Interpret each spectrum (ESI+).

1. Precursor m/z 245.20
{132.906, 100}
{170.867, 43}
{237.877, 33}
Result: Reads as inorganic or metal-containing ion. This scan alone may not settle the call. Elutes at 1.1 min.

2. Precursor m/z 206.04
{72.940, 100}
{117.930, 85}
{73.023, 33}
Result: Reads as inorganic or metal-containing ion. This scan alone may not settle the call. Elutes at 1.1 min.

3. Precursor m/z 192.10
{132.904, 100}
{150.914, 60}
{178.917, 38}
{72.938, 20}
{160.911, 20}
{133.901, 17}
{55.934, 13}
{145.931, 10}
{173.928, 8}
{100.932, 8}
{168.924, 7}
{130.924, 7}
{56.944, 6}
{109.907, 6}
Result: Reads as inorganic or metal-containing ion. Elutes at 1.1 min.

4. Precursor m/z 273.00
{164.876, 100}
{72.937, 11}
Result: Reads as inorganic or metal-containing ion. This scan alone may not settle the call. Elutes at 1.1 min.

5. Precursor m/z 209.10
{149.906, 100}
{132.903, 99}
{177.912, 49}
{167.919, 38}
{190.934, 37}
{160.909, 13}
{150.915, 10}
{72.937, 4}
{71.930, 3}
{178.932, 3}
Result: Reads as inorganic or metal-containing ion. Elutes at 1.1 min.

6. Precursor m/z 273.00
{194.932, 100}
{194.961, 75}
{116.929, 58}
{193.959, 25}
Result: Reads as inorganic or metal-containing ion. This scan alone may not settle the call. Elutes at 1.3 min.

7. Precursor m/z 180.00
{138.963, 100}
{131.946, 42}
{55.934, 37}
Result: Reads as inorganic or metal-containing ion. This scan alone may not settle the call. Elutes at 1.2 min.

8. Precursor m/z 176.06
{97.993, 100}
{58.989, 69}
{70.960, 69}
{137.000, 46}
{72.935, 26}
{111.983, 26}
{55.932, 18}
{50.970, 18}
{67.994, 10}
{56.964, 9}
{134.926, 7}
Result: Reads as inorganic or metal-containing ion. This scan alone may not settle the call. Elutes at 1.3 min.

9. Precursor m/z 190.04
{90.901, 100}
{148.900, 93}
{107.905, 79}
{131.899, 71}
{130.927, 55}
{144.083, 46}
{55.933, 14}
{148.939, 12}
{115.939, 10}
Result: Reads as inorganic or metal-containing ion. This scan alone may not settle the call. Elutes at 1.2 min.

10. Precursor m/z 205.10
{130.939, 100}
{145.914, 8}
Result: Reads as inorganic or metal-containing ion. This scan alone may not settle the call. The spectrum may be mixed. Elutes at 1.1 min.

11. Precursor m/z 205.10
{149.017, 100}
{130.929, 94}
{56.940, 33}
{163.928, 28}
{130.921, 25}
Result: Reads as inorganic or metal-containing ion. This scan alone may not settle the call. The spectrum may be mixed. Elutes at 1.1 min.

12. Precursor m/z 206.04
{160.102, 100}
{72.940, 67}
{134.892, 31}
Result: Reads as inorganic or metal-containing ion. This scan alone may not settle the call. Elutes at 1.2 min.

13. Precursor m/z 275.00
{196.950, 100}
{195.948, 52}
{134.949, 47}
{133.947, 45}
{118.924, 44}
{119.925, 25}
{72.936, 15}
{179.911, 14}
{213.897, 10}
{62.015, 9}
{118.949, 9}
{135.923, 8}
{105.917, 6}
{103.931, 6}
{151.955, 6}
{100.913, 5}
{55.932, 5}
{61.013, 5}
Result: Reads as inorganic or metal-containing ion. Elutes at 1.3 min.

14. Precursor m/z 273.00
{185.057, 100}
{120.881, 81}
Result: Reads as inorganic or metal-containing ion. This scan alone may not settle the call. Elutes at 1.2 min.

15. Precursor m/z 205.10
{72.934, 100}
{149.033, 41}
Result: Reads as inorganic or metal-containing ion. This scan alone may not settle the call. Elutes at 1.3 min.

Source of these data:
MS platform: ABI Sciex 5600 TripleTOF
Run type: standard
This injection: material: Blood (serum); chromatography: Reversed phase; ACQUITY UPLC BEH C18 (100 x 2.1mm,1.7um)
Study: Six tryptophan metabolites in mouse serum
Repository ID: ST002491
